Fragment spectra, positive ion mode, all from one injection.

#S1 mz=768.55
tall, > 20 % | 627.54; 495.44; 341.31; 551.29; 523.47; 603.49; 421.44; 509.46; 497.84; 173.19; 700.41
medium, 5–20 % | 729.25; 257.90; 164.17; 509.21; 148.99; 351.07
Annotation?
Tentative composition C43H79NO8P+. Retention 2325 s.

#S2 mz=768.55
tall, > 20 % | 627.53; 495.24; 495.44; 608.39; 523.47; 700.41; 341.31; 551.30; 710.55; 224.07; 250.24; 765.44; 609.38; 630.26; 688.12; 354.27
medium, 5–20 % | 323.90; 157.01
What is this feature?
Likely formula C43H78NO8P ([M+H]+, ion C43H79NO8P+). Retention 2359 s.

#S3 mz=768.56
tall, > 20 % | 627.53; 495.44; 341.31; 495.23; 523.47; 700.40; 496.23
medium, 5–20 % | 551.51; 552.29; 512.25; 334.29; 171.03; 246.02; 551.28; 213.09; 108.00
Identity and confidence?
Likely formula C43H78NO8P ([M+H]+, ion C43H79NO8P+). Retention 2300 s.

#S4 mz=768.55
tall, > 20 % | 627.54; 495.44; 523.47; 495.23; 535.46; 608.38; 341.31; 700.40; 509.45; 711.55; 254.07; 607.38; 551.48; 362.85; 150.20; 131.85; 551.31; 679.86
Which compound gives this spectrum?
Tentative composition C43H79NO8P+. Retention 2356 s.

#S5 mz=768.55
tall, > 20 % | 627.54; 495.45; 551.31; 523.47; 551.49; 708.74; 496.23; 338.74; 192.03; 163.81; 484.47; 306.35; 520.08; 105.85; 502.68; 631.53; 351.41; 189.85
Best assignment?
Likely the lipid PE 38:4 (C43H78NO8P, [M+H]+). Retention 2331 s.

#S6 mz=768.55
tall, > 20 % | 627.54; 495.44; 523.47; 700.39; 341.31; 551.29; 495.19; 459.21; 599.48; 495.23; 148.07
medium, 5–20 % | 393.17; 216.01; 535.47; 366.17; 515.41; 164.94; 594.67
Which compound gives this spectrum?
Tentative composition C43H79NO8P+. Retention 2351 s.

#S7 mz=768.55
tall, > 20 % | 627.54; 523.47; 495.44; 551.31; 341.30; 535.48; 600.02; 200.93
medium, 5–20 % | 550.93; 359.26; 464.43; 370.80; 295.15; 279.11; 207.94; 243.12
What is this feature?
Likely the lipid PE 38:4 (C43H78NO8P, [M+H]+). Confidence 0.80. Retention 2380 s.

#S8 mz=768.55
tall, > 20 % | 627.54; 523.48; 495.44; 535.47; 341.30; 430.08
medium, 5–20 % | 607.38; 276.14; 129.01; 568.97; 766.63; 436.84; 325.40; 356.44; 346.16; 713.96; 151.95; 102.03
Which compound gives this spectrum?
Likely formula C43H78NO8P ([M+H]+, ion C43H79NO8P+). Retention 2363 s.

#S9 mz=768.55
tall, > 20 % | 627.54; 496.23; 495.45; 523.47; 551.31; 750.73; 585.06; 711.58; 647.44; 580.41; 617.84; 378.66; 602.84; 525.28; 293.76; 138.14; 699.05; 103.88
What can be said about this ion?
Tentative composition C43H79NO8P+. Retention 2388 s.

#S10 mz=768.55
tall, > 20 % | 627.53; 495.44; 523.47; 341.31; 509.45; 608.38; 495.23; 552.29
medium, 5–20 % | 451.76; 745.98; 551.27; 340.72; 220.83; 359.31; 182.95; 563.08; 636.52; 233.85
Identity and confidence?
Tentative composition C43H79NO8P+. Retention 2297 s.

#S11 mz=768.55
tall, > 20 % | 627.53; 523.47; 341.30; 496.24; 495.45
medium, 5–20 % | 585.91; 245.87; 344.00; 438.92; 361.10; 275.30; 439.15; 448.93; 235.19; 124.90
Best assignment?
Likely formula C43H78NO8P ([M+H]+, ion C43H79NO8P+). Retention 2377 s.

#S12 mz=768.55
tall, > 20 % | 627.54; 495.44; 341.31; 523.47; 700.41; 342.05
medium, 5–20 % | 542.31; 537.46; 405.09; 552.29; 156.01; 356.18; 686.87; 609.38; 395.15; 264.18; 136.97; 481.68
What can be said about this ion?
Likely formula C43H78NO8P ([M+H]+, ion C43H79NO8P+). Retention 2306 s.

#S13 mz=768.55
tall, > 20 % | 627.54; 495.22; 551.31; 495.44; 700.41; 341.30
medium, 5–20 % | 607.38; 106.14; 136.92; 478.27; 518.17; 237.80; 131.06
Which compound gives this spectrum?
Likely formula C43H78NO8P ([M+H]+, ion C43H79NO8P+). Retention 2398 s.

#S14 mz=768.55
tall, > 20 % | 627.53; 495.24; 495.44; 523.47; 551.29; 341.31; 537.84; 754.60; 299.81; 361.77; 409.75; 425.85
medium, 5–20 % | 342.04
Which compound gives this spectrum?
Tentative composition C43H79NO8P+. Retention 2314 s.

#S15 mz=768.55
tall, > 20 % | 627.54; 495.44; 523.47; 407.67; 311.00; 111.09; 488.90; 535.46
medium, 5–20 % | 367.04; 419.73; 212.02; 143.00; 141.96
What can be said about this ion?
Likely the lipid PE 38:4 (C43H78NO8P, [M+H]+). Confidence 0.80. Retention 2341 s.

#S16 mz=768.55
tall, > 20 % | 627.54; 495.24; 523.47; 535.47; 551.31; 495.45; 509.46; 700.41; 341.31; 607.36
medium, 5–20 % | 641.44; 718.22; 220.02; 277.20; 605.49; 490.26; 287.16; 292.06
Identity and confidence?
Likely formula C43H78NO8P ([M+H]+, ion C43H79NO8P+). Retention 2328 s.

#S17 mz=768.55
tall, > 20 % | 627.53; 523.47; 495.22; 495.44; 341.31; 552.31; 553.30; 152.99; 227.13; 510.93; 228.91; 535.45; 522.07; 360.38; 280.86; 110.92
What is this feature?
Tentative composition C43H79NO8P+. Retention 2317 s.

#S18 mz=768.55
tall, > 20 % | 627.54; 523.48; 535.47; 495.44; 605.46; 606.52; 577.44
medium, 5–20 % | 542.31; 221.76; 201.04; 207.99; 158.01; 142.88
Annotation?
Tentative composition C43H79NO8P+. Retention 2321 s.

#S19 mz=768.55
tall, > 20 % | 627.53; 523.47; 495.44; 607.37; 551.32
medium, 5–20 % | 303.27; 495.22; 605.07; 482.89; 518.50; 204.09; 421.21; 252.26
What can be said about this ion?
Likely the lipid PE 38:4 (C43H78NO8P, [M+H]+). Retention 2384 s.

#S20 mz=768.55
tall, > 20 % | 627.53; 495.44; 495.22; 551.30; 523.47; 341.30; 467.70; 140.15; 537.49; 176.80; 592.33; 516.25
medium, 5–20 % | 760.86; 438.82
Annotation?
Likely formula C43H78NO8P ([M+H]+, ion C43H79NO8P+). Retention 2366 s.

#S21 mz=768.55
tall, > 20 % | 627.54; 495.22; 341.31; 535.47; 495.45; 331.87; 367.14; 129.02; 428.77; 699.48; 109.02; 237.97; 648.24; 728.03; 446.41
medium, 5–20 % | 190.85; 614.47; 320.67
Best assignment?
Tentative composition C43H79NO8P+. Retention 2391 s.

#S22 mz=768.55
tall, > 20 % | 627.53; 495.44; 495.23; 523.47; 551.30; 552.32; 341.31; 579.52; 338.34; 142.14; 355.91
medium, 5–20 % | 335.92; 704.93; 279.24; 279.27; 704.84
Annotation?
Tentative composition C43H79NO8P+. Retention 2373 s.

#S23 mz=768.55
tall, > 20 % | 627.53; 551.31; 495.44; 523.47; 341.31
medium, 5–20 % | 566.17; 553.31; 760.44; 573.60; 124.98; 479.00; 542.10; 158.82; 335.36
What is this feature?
Tentative composition C43H79NO8P+. Retention 2348 s.

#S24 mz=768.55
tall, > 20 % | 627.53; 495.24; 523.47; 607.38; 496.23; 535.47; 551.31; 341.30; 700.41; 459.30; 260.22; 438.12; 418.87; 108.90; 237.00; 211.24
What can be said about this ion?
Likely formula C43H78NO8P ([M+H]+, ion C43H79NO8P+). Retention 2369 s.

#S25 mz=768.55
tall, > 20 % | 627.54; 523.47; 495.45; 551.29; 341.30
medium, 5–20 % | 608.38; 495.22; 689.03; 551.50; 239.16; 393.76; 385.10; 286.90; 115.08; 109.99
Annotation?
Likely formula C43H78NO8P ([M+H]+, ion C43H79NO8P+). Retention 2303 s.

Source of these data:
Organism or sample type: Mus musculus
Instrument: LTQ Orbitrap Velos
Material: liver
Method: positive mode HCD, inclusion list long gradient
Data set: MetaboLights MTBLS462 - GNPS Lipid Data Analyzer: Novel lipid species and identification of regio-isomeric lipid species (HCD characterization and regioisomer detection)
